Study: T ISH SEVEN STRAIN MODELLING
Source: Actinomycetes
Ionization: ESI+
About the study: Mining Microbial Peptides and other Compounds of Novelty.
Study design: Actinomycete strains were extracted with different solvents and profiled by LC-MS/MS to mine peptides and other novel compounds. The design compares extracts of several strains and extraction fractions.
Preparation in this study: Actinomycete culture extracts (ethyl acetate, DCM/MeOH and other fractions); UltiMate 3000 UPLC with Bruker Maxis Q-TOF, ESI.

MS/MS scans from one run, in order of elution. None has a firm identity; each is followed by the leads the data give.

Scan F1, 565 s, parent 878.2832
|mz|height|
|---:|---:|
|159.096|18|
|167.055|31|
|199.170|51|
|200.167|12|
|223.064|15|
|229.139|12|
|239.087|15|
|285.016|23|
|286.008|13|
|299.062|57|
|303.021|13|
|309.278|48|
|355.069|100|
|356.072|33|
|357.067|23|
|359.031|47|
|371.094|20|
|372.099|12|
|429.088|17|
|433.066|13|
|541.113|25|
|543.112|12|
Formula: undetermined. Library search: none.

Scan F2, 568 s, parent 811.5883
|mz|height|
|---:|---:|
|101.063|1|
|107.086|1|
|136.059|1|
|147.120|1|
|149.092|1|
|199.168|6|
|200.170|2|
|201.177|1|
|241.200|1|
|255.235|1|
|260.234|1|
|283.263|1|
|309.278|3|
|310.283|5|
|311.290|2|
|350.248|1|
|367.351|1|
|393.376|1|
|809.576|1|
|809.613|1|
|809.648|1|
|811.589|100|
Low-mass fragments fit 107.086 C8H11+. Formula: undetermined. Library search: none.

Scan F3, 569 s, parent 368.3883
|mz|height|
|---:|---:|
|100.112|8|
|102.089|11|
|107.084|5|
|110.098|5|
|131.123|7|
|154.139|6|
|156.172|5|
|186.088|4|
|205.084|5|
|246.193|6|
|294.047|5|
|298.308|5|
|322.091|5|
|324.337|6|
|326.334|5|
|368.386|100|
Tentative composition C24H50NO+.

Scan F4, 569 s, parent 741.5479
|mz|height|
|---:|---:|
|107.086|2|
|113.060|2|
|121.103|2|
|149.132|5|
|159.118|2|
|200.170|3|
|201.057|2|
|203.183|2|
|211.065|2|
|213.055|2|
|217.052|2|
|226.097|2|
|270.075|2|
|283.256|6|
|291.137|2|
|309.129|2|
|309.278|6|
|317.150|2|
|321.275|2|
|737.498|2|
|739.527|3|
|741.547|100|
Low-mass fragments fit 149.132 C11H17+, 113.060 C6H9O2+, 107.086 C8H11+. Formula: undetermined. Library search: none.

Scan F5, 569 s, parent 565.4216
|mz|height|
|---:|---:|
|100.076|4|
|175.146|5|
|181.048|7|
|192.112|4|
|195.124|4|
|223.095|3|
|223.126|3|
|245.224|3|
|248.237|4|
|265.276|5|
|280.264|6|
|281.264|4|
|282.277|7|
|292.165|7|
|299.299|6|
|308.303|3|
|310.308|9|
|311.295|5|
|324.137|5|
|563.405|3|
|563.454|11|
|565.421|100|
Formula: undetermined. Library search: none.

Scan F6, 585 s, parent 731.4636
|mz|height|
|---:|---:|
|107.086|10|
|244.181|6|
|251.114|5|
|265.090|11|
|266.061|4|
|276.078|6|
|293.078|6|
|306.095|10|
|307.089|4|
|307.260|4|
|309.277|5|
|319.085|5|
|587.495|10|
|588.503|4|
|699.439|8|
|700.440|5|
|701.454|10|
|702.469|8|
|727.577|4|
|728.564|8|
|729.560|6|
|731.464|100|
Precursor loses CH2O to 701.454, CH4O to 699.439. Low-mass fragments fit 107.086 C8H11+. Formula: undetermined. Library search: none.

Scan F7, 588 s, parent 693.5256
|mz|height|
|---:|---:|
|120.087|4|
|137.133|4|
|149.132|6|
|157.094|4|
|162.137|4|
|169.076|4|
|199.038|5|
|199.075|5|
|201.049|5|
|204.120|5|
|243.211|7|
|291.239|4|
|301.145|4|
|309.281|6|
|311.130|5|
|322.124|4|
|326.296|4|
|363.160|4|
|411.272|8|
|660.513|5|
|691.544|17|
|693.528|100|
Low-mass fragments fit 149.132 C11H17+, 137.133 C10H17+. Formula: undetermined. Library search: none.

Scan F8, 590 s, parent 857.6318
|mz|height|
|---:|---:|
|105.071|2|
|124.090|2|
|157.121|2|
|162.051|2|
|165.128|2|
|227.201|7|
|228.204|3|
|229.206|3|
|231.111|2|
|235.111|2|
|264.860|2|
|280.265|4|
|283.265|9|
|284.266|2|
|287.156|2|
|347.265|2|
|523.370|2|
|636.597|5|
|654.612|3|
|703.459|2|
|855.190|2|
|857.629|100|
Low-mass fragments fit 165.128 C11H17O+, 105.071 C8H9+. Formula: undetermined. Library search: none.

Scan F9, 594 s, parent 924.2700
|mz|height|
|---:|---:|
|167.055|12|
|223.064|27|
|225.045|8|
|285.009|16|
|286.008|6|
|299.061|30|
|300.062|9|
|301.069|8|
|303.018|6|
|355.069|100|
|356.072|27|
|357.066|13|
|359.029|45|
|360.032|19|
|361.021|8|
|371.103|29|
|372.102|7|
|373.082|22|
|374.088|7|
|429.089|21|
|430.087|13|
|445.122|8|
Likely siloxane background ion.

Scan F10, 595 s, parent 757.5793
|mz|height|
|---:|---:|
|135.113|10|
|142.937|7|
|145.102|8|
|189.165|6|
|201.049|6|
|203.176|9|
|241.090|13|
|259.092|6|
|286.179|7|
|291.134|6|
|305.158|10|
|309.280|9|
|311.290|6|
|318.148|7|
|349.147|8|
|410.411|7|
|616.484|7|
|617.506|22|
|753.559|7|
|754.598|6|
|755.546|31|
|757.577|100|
Low-mass fragments fit 145.102 C11H13+. Formula: undetermined. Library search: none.

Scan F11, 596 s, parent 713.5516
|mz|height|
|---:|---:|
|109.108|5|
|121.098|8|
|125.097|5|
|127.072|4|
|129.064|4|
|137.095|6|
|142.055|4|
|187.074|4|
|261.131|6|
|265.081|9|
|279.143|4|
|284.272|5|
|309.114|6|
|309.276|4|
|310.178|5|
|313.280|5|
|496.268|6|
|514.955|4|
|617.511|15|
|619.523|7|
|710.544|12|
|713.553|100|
Formula: undetermined. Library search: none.

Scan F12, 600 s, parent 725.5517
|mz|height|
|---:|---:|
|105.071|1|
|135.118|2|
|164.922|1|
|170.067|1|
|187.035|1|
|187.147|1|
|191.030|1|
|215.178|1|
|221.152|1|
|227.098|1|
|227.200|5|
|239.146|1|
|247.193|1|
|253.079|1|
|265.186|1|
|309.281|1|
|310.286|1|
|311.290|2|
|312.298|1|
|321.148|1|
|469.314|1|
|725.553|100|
Low-mass fragments fit 135.118 C10H15+, 105.071 C8H9+. Formula: undetermined. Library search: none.

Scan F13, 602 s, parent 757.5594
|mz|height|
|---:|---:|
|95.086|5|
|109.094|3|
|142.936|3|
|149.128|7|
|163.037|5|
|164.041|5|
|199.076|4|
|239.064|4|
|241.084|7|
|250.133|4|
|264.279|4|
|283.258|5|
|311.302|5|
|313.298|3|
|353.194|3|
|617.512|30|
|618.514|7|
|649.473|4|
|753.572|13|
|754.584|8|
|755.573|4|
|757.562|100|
Low-mass fragments fit 95.086 C7H11+. Formula: undetermined. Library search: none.

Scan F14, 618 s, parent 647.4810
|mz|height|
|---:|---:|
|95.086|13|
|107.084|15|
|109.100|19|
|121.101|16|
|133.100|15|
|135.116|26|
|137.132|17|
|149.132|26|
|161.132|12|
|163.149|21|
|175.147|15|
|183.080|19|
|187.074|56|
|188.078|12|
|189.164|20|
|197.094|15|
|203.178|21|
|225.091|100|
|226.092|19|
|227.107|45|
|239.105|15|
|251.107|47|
Tentative composition C46H63O2+. Class: Prenol lipids.
Annotated peaks: 251.107 C17H15O2+; 239.105 C16H15O2+; 227.107 C15H15O2+; 225.091 C15H13O2+; 203.178 C15H23+; 189.164 C14H21+; 187.074 C12H11O2+; 183.080 C13H11O+; 175.147 C13H19+; 163.149 C12H19+; 161.132 C12H17+; 149.132 C11H17+; 137.132 C10H17+; 135.116 C10H15+; 133.100 C10H13+; 121.101 C9H13+; 109.100 C8H13+; 107.084 C8H11+; 95.086 C7H11+

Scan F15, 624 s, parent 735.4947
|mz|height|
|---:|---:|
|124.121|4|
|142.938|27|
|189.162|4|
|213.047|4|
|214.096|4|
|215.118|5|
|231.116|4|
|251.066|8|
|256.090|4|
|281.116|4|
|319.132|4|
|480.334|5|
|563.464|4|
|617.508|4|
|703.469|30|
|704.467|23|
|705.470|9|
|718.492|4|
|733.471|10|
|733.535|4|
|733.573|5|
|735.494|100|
Precursor loses CH4O to 703.469. Formula: undetermined. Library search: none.

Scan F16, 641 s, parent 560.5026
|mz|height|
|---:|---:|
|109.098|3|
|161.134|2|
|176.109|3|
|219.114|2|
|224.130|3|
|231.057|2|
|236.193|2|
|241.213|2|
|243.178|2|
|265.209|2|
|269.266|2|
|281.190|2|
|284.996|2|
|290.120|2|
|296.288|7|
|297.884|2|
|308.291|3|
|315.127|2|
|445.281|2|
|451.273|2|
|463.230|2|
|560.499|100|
Ion formula C34H67NNaO3+; adduct and structure open. This ion alone may not settle the call.

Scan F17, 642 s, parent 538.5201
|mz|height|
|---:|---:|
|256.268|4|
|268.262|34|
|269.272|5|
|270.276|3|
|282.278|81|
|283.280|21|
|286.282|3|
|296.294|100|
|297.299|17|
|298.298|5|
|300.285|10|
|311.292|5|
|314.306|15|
Ion C34H68NO3+, likely [M+H]+ of C34H67NO3; structure open.
Annotated peaks: 314.306 C19H40NO2+; 311.292 C20H39O2+; 296.294 C19H38NO+; 282.278 C18H36NO+; 268.262 C17H34NO+

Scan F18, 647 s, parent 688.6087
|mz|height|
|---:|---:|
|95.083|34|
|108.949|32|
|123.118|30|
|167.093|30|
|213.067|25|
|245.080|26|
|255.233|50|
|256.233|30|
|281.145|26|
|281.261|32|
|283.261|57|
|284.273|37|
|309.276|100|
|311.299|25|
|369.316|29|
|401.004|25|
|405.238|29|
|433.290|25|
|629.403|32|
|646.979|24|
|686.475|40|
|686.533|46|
Low-mass fragments fit 123.118 C9H15+. Candidate ion formulas, none certain: C40H82NO7+ (score 0.35, explains 48%). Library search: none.

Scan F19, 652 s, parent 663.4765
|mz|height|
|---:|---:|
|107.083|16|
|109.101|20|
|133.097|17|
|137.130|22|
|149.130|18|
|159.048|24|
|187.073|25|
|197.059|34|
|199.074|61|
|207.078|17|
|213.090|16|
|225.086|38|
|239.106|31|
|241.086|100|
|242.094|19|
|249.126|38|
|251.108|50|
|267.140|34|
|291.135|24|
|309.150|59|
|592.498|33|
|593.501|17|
Low-mass fragments fit 109.101 C8H13+. Formula: undetermined. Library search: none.

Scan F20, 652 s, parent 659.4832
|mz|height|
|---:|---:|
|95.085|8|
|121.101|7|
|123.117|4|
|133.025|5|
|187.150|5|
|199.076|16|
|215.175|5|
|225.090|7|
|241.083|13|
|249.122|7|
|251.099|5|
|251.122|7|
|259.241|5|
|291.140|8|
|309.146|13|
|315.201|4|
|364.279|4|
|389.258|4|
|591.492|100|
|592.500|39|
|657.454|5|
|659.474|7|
Low-mass fragments fit 121.101 C9H13+, 95.085 C7H11+. Formula: undetermined. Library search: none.

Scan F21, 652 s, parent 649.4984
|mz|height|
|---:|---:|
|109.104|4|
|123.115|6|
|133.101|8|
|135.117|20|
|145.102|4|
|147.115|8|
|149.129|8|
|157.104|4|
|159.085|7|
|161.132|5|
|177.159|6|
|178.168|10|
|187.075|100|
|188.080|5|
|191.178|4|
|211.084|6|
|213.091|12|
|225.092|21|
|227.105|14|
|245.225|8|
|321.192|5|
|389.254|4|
Ion C46H65O2+, likely [M+H]+ of C46H64O2; structure open.
Annotated peaks: 245.225 C18H29+; 227.105 C15H15O2+; 225.092 C15H13O2+; 213.091 C14H13O2+; 191.178 C14H23+; 187.075 C12H11O2+; 161.132 C12H17+; 135.117 C10H15+; 133.101 C10H13+
Chance of each structure for C46H64O2 [M+H]+: 0.33 menaquinone-7, CC(C)=CCCC(C)=CCCC(C)=CCCC(C)=CCCC(C)=CCCC(C)=CCCC(C)=CCC1=C(C)C(=O)c2ccccc2C1=O; 0.67 not listed

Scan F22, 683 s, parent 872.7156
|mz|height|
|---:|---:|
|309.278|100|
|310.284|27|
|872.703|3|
[M+NH4]+ of C50H94O10; probably CCCCCCCCC=CCCCCCCCC(=O)OCCOCCOCCOCCOCCOCCOCCOC(=O)CCCCCCCC=CCCCCCCCC or a near isomer.
Annotated peaks: 309.278 C20H37O2+
Chance of each structure for C50H94O10 [M+NH4]+: 0.77 CCCCCCCCC=CCCCCCCCC(=O)OCCOCCOCCOCCOCCOCCOCCOC(=O)CCCCCCCC=CCCCCCCCC; 0.23 not listed

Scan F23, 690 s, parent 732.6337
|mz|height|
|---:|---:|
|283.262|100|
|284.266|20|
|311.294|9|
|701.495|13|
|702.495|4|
Tentative composition C42H86NO8+.
Annotated peaks: 311.294 C20H39O2+; 283.262 C18H35O2+
Chance of each structure for C42H82O8 [M+NH4]+: 0.30 CCCCCCCCCCCCCCCC(=O)OCCOCCOCCOCCOCCOC(=O)CCCCCCCCCCCCCCC; 0.03 CCCCCCCCCCCCCCCCCC(=O)OCCOCCOCCOCCOCCOC(=O)CCCCCCCCCCCCC (in silico); 0.67 not listed

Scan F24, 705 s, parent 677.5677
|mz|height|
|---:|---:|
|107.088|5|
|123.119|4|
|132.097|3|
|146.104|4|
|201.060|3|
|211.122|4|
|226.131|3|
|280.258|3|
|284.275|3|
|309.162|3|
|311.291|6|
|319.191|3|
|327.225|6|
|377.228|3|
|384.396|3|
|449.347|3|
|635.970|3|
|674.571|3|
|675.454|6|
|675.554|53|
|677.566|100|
Tentative composition C40H78NaO6+. This ion alone may not settle the call.
